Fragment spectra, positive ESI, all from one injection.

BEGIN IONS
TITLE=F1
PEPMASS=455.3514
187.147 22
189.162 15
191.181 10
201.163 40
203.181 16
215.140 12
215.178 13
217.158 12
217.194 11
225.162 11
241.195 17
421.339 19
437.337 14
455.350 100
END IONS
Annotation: Ion formula C30H47O3+; adduct and structure open. RT = 8.2 min

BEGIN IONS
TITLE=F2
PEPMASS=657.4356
219.173 9 C15H23O+
267.122 100 C14H19O5+
268.127 20
323.185 79 C18H27O5+
324.189 24
415.176 47 C23H27O7+
433.187 8 C23H29O8+
471.237 17 C27H35O7+
472.241 11
490.201 10
491.202 9
527.302 18 C31H43O7+
605.243 14
655.443 6
END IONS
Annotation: [M+H]+ of C39H60O8; best candidate, uncertain: CC(C)(C)c1cc(CCC(=O)OCC(CO)(CO)COC(=O)CCc2cc(C(C)(C)C)c(O)c(C(C)(C)C)c2)cc(C(C)(C)C)c1O. Class: Benzene and substituted derivatives. Confidence 0.61. RT = 8.2 min.
Ranked candidates for C39H60O8 [M+H]+: 61% CC(C)(C)c1cc(CCC(=O)OCC(CO)(CO)COC(=O)CCc2cc(C(C)(C)C)c(O)c(C(C)(C)C)c2)cc(C(C)(C)C)c1O; 7% CC(C)(C)c1cc(CCC(=O)OCC(C)(COC(=O)CCc2cc(C(C)(C)C)c(O)c(C(C)(C)C)c2)C(O)O)cc(C(C)(C)C)c1O; 32% not listed

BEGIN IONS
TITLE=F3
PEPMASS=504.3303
190.122 15 C12H16NO+
192.113 9
208.131 12 C10H19NNaO2+
216.099 10 C11H15NNaO2+
236.129 62 C13H18NO3+
254.140 14 C13H20NO4+
306.169 9 C17H24NO4+
329.167 9
332.180 28
388.248 10
392.203 43 C19H31NNaO6+
444.309 88 C25H43NNaO4+ (loss of C2H4O2)
445.317 24
504.331 100 precursor
END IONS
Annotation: Ion C27H47NNaO6+, likely [M+Na]+ of C27H47NO6; structure open. This scan alone may not settle the call. Confidence 0.84. RT = 8.4 min

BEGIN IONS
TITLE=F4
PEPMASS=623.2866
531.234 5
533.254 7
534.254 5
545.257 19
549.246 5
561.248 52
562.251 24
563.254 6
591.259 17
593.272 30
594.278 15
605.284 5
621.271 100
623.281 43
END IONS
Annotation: Tentative composition C36H39N4O6+. This scan alone may not settle the call. RT = 8.4 min

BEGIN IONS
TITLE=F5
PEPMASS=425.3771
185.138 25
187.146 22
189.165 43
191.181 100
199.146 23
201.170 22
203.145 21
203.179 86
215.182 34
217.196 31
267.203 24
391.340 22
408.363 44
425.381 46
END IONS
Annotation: Ion formula C30H49O+; adduct and structure open. RT = 8.5 min

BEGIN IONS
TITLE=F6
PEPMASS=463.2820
192.096 3
203.179 3 C15H23+
217.156 3 C13H22NaO+
225.045 4
242.208 3
277.101 4
294.150 3
355.224 34 C21H32NaO3+
356.228 7
369.184 3
373.229 3
373.268 4
461.322 5
463.283 100 precursor
END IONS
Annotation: Tentative composition C28H40NaO4+. Confidence 0.55. RT = 8.6 min.
Ranked candidates for C28H40O4 [M+Na]+: 19% Jiangxienone, CC(C)C(C)C=CC(C)C1CCC2C(=CC(=O)OC3(C)CCC=CC3=O)C(=O)CCC21C; 81% not listed

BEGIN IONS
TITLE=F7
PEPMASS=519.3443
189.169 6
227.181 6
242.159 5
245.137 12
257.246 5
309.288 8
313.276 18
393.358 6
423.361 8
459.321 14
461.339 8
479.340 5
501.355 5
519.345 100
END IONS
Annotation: Ion formula C32H48NaO4+; adduct and structure open. This ion alone may not settle the call. RT = 8.6 min

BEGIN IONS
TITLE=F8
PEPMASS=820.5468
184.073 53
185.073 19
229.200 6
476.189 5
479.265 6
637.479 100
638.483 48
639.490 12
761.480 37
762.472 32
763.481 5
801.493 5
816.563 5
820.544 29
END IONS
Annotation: Ion C44H80NNaO9P+, likely [M+Na]+ of C44H80NO9P; structure open. Class: Glycerophospholipids. Confidence 0.89. RT = 8.7 min

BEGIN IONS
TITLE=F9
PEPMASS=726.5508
245.226 62 C18H29+
246.229 18
257.225 77 C19H29+
258.231 33
272.260 27
274.255 100
275.237 61 C19H31O+
276.244 16 C19H32O+•
292.263 49 C19H34NO+
293.266 15
528.476 63 C35H62NO2+
529.481 28
530.491 15 C35H64NO2+
546.489 31 C35H64NO3+
END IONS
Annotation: Ion formula C41H76NO9+; adduct and structure open. Class: Sphingolipids. Confidence 1.00. RT = 8.7 min

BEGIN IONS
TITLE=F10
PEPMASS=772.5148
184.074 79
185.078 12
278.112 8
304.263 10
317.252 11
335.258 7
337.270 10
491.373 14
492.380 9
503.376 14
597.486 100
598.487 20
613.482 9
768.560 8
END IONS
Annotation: Tentative composition C41H75NO10P+. This scan alone may not settle the call. RT = 8.7 min

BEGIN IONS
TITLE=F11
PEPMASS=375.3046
195.118 27
197.134 16
207.117 17 C16H15+
208.122 22
209.132 34 C16H17+
211.151 18
223.148 34 C17H19+
234.142 27
235.149 59
236.154 20
249.164 100 C19H21+
250.173 93 C19H22+•
251.179 52 C19H23+
375.305 97 precursor
END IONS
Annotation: Tentative composition C28H39+. May be an in-source fragment. Confidence 0.78. RT = 8.8 min

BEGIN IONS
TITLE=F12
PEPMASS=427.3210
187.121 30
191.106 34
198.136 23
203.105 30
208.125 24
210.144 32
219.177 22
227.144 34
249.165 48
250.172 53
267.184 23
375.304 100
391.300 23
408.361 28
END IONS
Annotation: Tentative composition C28H43O3+. Much of the strong signal is not assigned to this ion. RT = 8.8 min

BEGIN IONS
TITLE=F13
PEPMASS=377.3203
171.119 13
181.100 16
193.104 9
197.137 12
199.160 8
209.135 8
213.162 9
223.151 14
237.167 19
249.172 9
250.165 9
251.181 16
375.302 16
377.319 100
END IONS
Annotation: Tentative composition C28H41+. This scan alone may not settle the call. RT = 8.8 min

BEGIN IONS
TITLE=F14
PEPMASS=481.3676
189.163 19 C14H21+
238.165 12
240.141 13
259.202 29
273.228 12
327.273 14
403.328 13
409.352 21
421.347 100 C30H45O+ (loss of C2H4O2)
422.348 29
439.356 67 C30H47O2+ (loss of C2H2O)
440.375 18
478.343 13
481.367 34 precursor
END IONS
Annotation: Tentative composition C32H49O3+. This ion alone may not settle the call. Confidence 0.62. RT = 8.8 min

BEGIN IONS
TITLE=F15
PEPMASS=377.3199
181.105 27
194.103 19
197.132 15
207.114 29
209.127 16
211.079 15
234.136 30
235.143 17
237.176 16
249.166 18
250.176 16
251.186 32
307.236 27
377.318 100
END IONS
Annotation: Tentative composition C28H41+. This scan alone may not settle the call. Much of the strong signal is not assigned to this ion. RT = 8.9 min

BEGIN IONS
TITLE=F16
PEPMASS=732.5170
220.176 2
239.237 4 C16H31O+
261.219 6
304.266 6
313.273 3
317.250 10
573.485 100 C37H65O4+
574.490 42
575.490 8
END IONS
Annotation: Tentative composition C39H75NO9P+. This scan alone may not settle the call. Confidence 0.79. RT = 9.0 min

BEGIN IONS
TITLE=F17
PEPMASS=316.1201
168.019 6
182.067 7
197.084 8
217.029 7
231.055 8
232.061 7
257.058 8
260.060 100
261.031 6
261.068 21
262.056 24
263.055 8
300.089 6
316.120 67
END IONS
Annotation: Ion formula C17H19ClN3O+; adduct and structure open. This scan alone may not settle the call. RT = 9.0 min

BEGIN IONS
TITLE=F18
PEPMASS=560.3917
207.133 4
236.130 11
238.135 4
276.119 4
309.200 4
336.144 8
388.246 6 C21H35NNaO4+
389.252 6 C21H36NNaO4+•
446.255 7
448.269 48 C23H39NNaO6+
449.274 12
451.226 7
500.363 7
560.390 100 precursor
END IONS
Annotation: Ion C31H55NNaO6+, likely [M+Na]+ of C31H55NO6; structure open. This scan alone may not settle the call. Confidence 0.78. RT = 9.2 min

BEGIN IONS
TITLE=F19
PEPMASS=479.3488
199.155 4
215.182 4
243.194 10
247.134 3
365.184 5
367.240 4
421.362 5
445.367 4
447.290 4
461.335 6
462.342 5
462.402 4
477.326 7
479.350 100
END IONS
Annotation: Ion formula C30H48NaO3+; adduct and structure open. This ion alone may not settle the call. RT = 9.2 min

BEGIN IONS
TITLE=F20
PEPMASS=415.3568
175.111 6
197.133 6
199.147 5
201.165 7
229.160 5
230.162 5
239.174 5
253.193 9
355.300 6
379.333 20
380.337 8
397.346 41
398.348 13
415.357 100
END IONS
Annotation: Ion formula C28H47O2+; adduct and structure open. This scan alone may not settle the call. RT = 9.2 min

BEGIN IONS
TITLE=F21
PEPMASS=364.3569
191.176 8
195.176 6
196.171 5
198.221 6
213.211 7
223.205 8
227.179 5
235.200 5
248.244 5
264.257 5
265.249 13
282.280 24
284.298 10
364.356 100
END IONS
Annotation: Tentative composition C24H46NO+. RT = 9.2 min

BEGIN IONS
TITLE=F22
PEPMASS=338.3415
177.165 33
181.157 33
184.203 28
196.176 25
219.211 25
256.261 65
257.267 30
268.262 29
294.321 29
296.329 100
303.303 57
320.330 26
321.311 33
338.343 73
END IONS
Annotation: Ion formula C22H44NO+; adduct and structure open. This scan alone may not settle the call. RT = 9.2 min

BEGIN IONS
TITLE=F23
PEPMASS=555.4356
180.143 5
182.124 4
190.124 31
208.129 8
209.118 8 C12H17O3+
219.124 5
234.111 8
236.128 100 C13H18NO3+
237.133 12
252.120 5
254.139 30 C13H20NO4+
303.156 4
391.284 17
498.354 4
END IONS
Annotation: Ion C31H59N2O6+, likely [M+NH4]+ of C31H55NO6; structure open. This ion alone may not settle the call. Confidence 0.78. RT = 9.3 min

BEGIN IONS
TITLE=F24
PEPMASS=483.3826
175.149 15
187.148 30 C14H19+
189.165 28 C14H21+
191.180 100 C14H23+
199.149 15 C15H19+
201.164 60 C15H21+
203.181 43
215.179 39 C16H23+
217.196 29
219.175 19 C15H23O+
233.191 18 C16H25O+
405.351 27 C30H45+ (loss of C2H6O3)
423.362 24 C30H47O+ (loss of C2H4O2)
483.383 39 precursor
END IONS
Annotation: Ion C32H51O3+, likely [M+H]+ of C32H50O3; structure open. Confidence 0.85. RT = 9.3 min

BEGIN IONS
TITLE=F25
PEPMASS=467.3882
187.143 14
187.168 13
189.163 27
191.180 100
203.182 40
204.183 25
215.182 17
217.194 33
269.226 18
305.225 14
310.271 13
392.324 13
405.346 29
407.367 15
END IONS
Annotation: Tentative composition C32H51O2+. RT = 9.4 min

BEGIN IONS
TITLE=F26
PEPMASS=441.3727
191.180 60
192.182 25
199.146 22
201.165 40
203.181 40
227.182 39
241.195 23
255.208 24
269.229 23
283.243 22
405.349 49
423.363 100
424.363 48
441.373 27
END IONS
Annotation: Ion formula C30H49O2+; adduct and structure open. RT = 9.4 min

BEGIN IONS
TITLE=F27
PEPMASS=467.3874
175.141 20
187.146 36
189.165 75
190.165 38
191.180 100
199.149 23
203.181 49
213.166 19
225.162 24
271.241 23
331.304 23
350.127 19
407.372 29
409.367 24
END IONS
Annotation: Tentative composition C32H51O2+. Much of the strong signal is not assigned to this ion. RT = 9.4 min

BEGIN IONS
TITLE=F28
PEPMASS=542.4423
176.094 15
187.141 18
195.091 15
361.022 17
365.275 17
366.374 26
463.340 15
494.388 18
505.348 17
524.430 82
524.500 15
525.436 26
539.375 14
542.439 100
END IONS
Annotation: Tentative composition C31H60NO6+. This scan alone may not settle the call. RT = 9.4 min

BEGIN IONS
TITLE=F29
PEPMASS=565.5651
220.097 5
221.120 6
235.137 7
281.129 7
281.297 29
282.278 100 C18H36NO+
283.284 17
299.308 9
309.329 19
310.309 77 C20H40NO+
311.309 22
327.338 15
562.375 10
563.453 16
END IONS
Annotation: Tentative composition C36H73N2O2+. Confidence 0.57. RT = 9.5 min.
Ranked candidates for C36H72N2O2 [M+H]+: 29% N-[2-(hexadecanoylamino)ethyl]octadecanamide, CCCCCCCCCCCCCCCCCC(=O)NCCNC(=O)CCCCCCCCCCCCCCC; 5% N-[4-(hexadecanoylamino)butyl]hexadecanamide, CCCCCCCCCCCCCCCC(=O)NCCCCNC(=O)CCCCCCCCCCCCCCC; 66% not listed

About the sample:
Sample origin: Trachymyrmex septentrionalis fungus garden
Mass spectrometer: maXis
Method: C18 reversed phase, ESI, maXis Q-TOF
Extract: dichloromethane/methanol
Material: fungus garden
Study: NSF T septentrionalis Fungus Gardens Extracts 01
